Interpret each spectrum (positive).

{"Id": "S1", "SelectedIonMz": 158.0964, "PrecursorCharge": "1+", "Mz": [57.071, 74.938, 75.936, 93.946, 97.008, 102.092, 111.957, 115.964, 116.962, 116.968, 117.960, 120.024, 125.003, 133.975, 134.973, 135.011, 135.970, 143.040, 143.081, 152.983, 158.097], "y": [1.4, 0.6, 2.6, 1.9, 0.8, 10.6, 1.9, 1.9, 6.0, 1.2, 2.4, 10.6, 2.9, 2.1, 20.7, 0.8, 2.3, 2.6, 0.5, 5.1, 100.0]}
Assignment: Low-mass fragments fit 57.071 C4H9+. Observed at 16.4 min.

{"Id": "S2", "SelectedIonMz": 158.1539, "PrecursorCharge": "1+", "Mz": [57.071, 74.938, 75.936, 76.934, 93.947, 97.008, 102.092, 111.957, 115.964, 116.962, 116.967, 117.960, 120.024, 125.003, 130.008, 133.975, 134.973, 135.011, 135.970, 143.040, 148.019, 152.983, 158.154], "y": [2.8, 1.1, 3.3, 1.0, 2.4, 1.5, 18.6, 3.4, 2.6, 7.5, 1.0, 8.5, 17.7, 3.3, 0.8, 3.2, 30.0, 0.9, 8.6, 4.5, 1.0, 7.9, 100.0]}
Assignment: C9H20NO+; most likely C9H19NO as [M+H]+. No structure assigned. Observed at 16.4 min.

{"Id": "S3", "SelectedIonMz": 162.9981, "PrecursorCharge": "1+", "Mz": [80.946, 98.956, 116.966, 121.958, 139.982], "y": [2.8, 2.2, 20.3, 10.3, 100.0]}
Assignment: Reads as inorganic or metal-containing ion. (p = 0.80). Observed at 16.4 min.

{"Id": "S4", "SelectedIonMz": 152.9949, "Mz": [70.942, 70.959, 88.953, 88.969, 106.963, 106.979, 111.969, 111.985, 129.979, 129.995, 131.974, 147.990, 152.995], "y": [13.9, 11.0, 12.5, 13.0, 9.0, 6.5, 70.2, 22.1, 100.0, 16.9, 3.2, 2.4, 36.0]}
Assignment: Reads as inorganic or metal-containing ion. (p = 0.80). Observed at 16.4 min.

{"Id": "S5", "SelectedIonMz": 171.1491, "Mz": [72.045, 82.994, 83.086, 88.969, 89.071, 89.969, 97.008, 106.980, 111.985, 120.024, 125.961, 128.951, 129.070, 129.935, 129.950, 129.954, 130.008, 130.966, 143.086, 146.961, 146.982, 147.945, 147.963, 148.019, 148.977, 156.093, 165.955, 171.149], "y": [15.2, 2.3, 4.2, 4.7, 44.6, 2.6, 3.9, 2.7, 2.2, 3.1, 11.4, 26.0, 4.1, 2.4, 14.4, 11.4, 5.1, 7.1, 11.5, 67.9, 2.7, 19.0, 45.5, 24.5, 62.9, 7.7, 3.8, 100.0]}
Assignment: Ion formula probably C9H19N2O+. Observed at 16.5 min.

{"Id": "S6", "SelectedIonMz": 219.1744, "PrecursorCharge": "1+", "Mz": [50.956, 60.989, 149.096, 154.969, 159.081, 159.117, 160.054, 161.132, 163.075, 173.096, 173.133, 177.091, 180.959, 183.071, 195.943, 196.932, 200.939, 201.127, 202.942, 203.143, 213.885, 214.943, 219.174], "y": [0.9, 1.0, 1.0, 1.2, 1.2, 2.2, 0.8, 0.9, 1.0, 1.3, 1.0, 1.2, 0.8, 0.7, 1.0, 2.4, 0.8, 1.1, 0.8, 12.1, 1.5, 0.9, 100.0], "annotation": ["", "", "C10H13O+ loss of C5H10", "", "", "C12H15+ loss of C3H8O", "", "C12H17+ loss of C3H6O", "", "", "C13H17+ loss of C2H6O", "", "", "", "", "", "", "", "", "C14H19O+ loss of CH4", "", "", "C15H23O+ (precursor)"]}
Assignment: Ion formula probably C15H23O+. (p = 0.77). Observed at 16.5 min.
Candidates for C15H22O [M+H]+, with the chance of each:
- 11% 4,4,6,7-tetramethyltricyclo[5.3.1.01,5]undec-2-en-8-one, CC1C2C(C)(C)C=CC23CCC(=O)C1(C)C3
- 3% 2,2,3,4,5,6,7-heptamethyl-4H-1-benzofuran, CC1=C2OC(C)(C)C(C)=C2C(C)C(C)=C1C
- 86% not listed

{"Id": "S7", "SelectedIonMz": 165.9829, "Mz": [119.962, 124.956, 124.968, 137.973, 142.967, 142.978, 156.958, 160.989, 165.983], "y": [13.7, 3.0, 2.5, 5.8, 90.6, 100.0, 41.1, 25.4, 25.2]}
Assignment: Reads as inorganic or metal-containing ion. (p = 0.80). Observed at 16.5 min.

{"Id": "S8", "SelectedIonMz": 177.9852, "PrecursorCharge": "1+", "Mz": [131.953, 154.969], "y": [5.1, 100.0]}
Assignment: Reads as inorganic or metal-containing ion. (p = 0.80). Observed at 16.5 min.

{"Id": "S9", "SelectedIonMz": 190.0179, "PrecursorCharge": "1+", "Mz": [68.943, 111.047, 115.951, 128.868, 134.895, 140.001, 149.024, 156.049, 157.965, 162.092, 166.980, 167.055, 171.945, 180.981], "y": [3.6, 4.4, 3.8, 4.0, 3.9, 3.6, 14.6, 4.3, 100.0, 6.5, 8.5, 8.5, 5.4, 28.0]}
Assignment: Reads as inorganic or metal-containing ion. (p = 0.80). Observed at 16.6 min.

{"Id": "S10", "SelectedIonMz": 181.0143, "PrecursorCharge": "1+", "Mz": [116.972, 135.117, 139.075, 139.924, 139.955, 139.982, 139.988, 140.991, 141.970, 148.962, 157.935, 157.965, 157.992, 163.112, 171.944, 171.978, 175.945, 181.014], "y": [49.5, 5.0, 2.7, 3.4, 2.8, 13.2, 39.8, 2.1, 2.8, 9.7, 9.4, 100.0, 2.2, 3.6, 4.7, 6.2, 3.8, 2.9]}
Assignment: Reads as inorganic or metal-containing ion. (p = 0.80). Observed at 16.7 min.

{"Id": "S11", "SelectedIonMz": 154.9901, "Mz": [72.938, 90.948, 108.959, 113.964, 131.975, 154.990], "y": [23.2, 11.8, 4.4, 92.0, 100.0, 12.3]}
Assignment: Reads as inorganic or metal-containing ion. (p = 0.80). Observed at 16.8 min.

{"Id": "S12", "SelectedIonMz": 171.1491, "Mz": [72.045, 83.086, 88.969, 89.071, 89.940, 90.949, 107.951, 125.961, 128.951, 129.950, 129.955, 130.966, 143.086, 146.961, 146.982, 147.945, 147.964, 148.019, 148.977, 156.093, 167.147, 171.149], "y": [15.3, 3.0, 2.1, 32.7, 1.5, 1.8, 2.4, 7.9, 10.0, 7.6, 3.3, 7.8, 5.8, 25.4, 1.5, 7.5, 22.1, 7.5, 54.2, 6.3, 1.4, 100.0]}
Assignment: Ion formula probably C9H19N2O+. Observed at 16.8 min.

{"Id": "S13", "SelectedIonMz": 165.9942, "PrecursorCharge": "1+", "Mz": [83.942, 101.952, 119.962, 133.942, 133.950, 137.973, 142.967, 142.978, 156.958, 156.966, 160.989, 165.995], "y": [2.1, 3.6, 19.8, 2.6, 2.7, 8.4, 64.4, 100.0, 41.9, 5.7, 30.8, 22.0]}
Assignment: Reads as inorganic or metal-containing ion. (p = 0.80). Observed at 16.9 min.

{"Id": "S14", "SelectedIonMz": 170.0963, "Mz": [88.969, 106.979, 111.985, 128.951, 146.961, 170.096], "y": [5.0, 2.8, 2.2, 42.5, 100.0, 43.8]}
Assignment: Ion formula probably C12H12N+. Some main peaks are unassigned, so the spectrum may be mixed. Observed at 16.9 min.

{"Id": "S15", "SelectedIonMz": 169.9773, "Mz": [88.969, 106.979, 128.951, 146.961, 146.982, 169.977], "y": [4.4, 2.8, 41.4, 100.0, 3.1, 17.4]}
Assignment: Reads as inorganic or metal-containing ion. (p = 0.80). Observed at 16.9 min.

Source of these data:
Listed for the study as a whole: Synechococcus, environmental samples
Instrument: Orbitrap QExactive HF
Preparation in this study: Solid-phase extracted DOM and algal extracts, reversed-phase LC, Orbitrap Q Exactive HF, positive mode MS2.
Sample metadata: material: mixture of algal extract and marine DOM
Title: DOM Interlab-LCMS 2021 - lab15
Tags: DOM, Interlab Study
